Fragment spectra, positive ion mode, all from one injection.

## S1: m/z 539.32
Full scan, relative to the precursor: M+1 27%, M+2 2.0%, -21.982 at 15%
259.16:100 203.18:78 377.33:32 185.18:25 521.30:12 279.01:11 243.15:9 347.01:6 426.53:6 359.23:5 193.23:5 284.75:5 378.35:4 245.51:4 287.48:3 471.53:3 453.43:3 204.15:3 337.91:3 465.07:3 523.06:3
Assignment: Tentative composition C29H47O9+. The call may need more than this one scan. Retention time: 2956 s. CE 35.

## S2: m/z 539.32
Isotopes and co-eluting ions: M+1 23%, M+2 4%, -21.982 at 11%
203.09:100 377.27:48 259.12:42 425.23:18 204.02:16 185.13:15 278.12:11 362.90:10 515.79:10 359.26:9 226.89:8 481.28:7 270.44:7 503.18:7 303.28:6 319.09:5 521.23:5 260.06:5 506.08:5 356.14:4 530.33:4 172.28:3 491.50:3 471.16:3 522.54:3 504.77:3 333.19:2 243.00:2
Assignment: Tentative composition C29H47O9+. The call may need more than this one scan. Estimated probability 0.56. Retention time: 2964 s. CE 35.

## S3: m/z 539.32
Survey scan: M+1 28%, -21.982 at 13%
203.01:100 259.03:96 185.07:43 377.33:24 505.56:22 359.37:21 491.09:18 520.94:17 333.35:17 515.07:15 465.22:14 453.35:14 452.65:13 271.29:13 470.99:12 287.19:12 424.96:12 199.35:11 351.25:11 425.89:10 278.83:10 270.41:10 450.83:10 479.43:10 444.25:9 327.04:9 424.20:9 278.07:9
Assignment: Tentative composition C25H43N6O7+. The call may need more than this one scan. Estimated probability 0.52. Retention time: 2971 s. CE 35.
Candidates for C25H42N6O7 [M+H]+, with the chance of each: CCC(C)C(NC(=O)C1CCCN1C(=O)CN)C(=O)NCC(=O)N1CCCC1C(=O)NC(C(=O)O)C(C)C (0.15) | none of these (0.85)

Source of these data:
Organism listed for the study: Arabidopsis thaliana
Mass spectrometer: LTQ-FT (Thermo Fisher Scientific)
Sample: organism: Arabidopsis thaliana; tissue: culture cell; ecotype: T87
Study: Arabidopsis thaliana T87 culture cell metabolite analysis
Accession: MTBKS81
